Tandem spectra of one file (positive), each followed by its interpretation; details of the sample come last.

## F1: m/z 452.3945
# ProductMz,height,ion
89.0602,100.0,
133.0860,38.9,
71.0862,29.6,C5H11+
57.0706,29.6,C4H9+
85.1017,18.2,C6H13+
239.1487,7.8,C10H23O6+
177.1122,6.3,
74.0970,4.5,
73.0654,4.1,C4H9O+
69.0704,3.2,
97.1018,3.2,
Annotation?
[M+NH4]+ of C24H50O6; a weak lead is CCCCCCCCCCCCCCOCCOCCOCCOCCOCCO or something close to it. Elutes at 11.0 min.
Structure candidates for C24H50O6 [M+NH4]+, most likely first: CCCCCCCCCCCCCCOCCOCCOCCOCCOCCO 0.55; not listed 0.45

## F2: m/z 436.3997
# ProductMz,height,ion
74.0971,100.0,
89.0600,27.1,
217.0424,23.9,
217.0157,13.5,
57.0705,12.0,C4H9+
303.3203,7.5,
133.0859,7.4,
195.1227,5.2,C8H19O5+
Best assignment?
Best ion formula, uncertain: C24H54NO5+. Class: Organooxygen compounds. Elutes at 10.9 min.

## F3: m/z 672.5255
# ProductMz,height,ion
89.0602,100.0,C4H9O2+
133.0860,46.0,C6H13O3+
74.0970,19.5,
177.1118,12.0,C8H17O4+
183.1625,9.8,
87.0445,7.9,C4H7O2+
57.0705,3.8,
Which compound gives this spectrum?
Likely CCCCCCCCCCCCCCOCCOCCOCCOCCOCCOCCOCCOCCOCCOCCO or a close isomer (C34H70O11, [M+NH4]+). Class: Organooxygen compounds. Elutes at 10.8 min.
Structure candidates for C34H70O11 [M+NH4]+, most likely first: CCCCCCCCCCCCCCOCCOCCOCCOCCOCCOCCOCCOCCOCCOCCO 0.75; not listed 0.25

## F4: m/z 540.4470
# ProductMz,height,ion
89.0602,100.0,
133.0860,37.1,
57.0706,27.8,C4H9+
71.0862,25.9,C5H11+
85.1017,15.9,C6H13+
74.0971,12.8,
177.1122,8.2,
73.0654,6.4,C4H9O+
217.7827,4.8,
87.0446,3.6,
97.1015,3.4,
327.2032,3.2,
What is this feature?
[M+NH4]+ of C28H58O8; a weak lead is CCCCCCCCCCCCCCOCCOCCOCCOCCOCCOCCOCCO or something close to it. Elutes at 10.9 min.
Structure candidates for C28H58O8 [M+NH4]+, most likely first: CCCCCCCCCCCCCCOCCOCCOCCOCCOCCOCCOCCO 0.61; not listed 0.39

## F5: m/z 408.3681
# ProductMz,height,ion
89.0602,100.0,
133.0860,30.1,
57.0706,28.4,C4H9+
71.0862,25.1,C5H11+
195.1227,18.6,C8H19O5+
85.1017,18.0,C6H13+
74.0970,12.7,
107.0707,5.4,C4H11O3+
177.1119,4.9,
151.0965,3.9,
73.0653,3.7,
Annotation?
[M+NH4]+ of C22H46O5; a weak lead is 2-[2-[2-(2-tetradecoxyethoxy)ethoxy]ethoxy]ethanol, CCCCCCCCCCCCCCOCCOCCOCCOCCO or something close to it. Class: Organooxygen compounds. Elutes at 11.0 min.
Structure candidates for C22H46O5 [M+NH4]+, most likely first: 2-[2-[2-(2-tetradecoxyethoxy)ethoxy]ethoxy]ethanol, CCCCCCCCCCCCCCOCCOCCOCCOCCO 0.62; not listed 0.38

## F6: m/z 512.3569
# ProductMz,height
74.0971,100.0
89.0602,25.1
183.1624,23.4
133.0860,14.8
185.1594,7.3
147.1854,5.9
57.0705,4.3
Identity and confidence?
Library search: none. Candidate ion formulas, none certain: C28H50NO7+ 0.27. Low-mass fragments fit 133.0860 C6H13O3+, 89.0602 C4H9O2+, 74.0971 C4H12N+. Elutes at 11.0 min.

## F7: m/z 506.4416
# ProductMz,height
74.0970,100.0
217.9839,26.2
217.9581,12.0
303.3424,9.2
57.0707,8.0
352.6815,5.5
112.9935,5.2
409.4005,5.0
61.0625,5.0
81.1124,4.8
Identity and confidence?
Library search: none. Candidate ion formulas, none certain: C28H60NO6+ 0.16. Low-mass fragments fit 74.0970 C4H12N+. Elutes at 11.1 min.

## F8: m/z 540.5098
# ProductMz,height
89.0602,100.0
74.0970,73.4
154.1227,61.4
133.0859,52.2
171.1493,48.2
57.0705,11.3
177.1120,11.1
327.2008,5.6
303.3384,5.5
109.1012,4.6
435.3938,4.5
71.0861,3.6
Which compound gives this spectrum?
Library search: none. No confident formula. Low-mass fragments fit 171.1493 C9H19N2O+, 154.1227 C9H16NO+, 133.0859 C6H13O3+, 89.0602 C4H9O2+, 74.0970 C4H12N+, 57.0705 C4H9+. Elutes at 11.0 min.

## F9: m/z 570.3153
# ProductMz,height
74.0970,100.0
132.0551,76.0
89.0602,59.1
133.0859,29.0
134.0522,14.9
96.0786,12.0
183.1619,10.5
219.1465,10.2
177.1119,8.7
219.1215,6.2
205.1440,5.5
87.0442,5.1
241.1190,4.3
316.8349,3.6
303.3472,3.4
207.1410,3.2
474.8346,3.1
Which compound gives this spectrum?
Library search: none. No confident formula. Low-mass fragments fit 133.0859 C6H13O3+, 89.0602 C4H9O2+, 87.0442 C4H7O2+, 74.0970 C4H12N+. Elutes at 11.1 min.

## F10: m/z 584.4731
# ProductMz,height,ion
89.0602,100.0,C4H9O2+
133.0860,40.0,C6H13O3+
57.0706,27.9,C4H9+
71.0862,23.6,C5H11+
85.1017,15.3,C6H13+
74.0971,9.6,
177.1123,7.5,C8H17O4+
73.0654,6.6,C4H9O+
87.0444,4.0,C4H7O2+
69.0704,3.5,
97.1015,3.5,
117.0910,3.1,
What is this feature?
[M+NH4]+ of C30H62O9; a weak lead is CCCCCCCCCCCCCCOCCOCCOCCOCCOCCOCCOCCOCCO or something close to it. Elutes at 10.9 min.
Structure candidates for C30H62O9 [M+NH4]+, most likely first: CCCCCCCCCCCCCCOCCOCCOCCOCCOCCOCCOCCOCCO 0.60; not listed 0.40

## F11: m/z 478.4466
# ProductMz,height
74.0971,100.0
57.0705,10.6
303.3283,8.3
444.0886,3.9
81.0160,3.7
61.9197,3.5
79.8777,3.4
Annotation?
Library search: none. No confident formula. Low-mass fragments fit 74.0971 C4H12N+, 57.0705 C4H9+. Elutes at 11.1 min.

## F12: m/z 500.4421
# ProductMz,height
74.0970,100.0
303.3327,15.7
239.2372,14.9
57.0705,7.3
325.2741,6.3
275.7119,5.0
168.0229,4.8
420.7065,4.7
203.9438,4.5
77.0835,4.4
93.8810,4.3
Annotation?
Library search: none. Candidate ion formulas, none certain: C28H58N3O4+ 0.15. Low-mass fragments fit 74.0970 C4H12N+, 57.0705 C4H9+. Elutes at 11.0 min.

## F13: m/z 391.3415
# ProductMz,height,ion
89.0602,100.0,
133.0859,32.3,
195.1226,19.3,C8H19O5+
57.0705,14.7,C4H9+
71.0863,14.3,C5H11+
85.1016,11.7,C6H13+
218.1449,10.8,
74.0969,9.2,
59.0498,8.5,C3H7O+
107.0706,6.0,C4H11O3+
340.2677,5.9,
151.0962,5.7,C6H15O4+
177.1121,4.3,
350.2523,3.6,
322.2588,3.5,
Annotation?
[M+H]+ of C22H46O5; a weak lead is 2-[2-[2-(2-tetradecoxyethoxy)ethoxy]ethoxy]ethanol, CCCCCCCCCCCCCCOCCOCCOCCOCCO or something close to it. Class: Organooxygen compounds. Elutes at 10.9 min.
Structure candidates for C22H46O5 [M+H]+, most likely first: 2-[2-[2-(2-tetradecoxyethoxy)ethoxy]ethoxy]ethanol, CCCCCCCCCCCCCCOCCOCCOCCOCCO 0.63; not listed 0.37

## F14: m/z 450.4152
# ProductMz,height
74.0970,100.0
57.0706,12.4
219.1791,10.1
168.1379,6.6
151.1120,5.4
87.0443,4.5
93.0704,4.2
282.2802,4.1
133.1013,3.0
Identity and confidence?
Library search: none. No confident formula. Low-mass fragments fit 151.1120 C10H15O+, 74.0970 C4H12N+, 57.0706 C4H9+. Elutes at 11.0 min.

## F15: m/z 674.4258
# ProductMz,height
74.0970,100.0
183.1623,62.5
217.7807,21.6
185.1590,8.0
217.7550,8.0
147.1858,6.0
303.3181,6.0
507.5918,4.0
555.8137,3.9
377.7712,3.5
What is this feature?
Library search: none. Candidate ion formulas, none certain: C38H60NO9+ 0.37. Low-mass fragments fit 74.0970 C4H12N+. Elutes at 11.0 min.

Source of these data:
Source given for the study: environmental samples
MS platform: Q Exactive
Material: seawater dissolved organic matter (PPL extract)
Method: LC-MS/MS positive mode, Q Exactive
Setting: shipboard incubation experiment
Dataset: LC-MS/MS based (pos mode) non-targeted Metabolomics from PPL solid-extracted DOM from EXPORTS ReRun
Keywords: dom, EXPORTS, Marine Metabolomics
MassIVE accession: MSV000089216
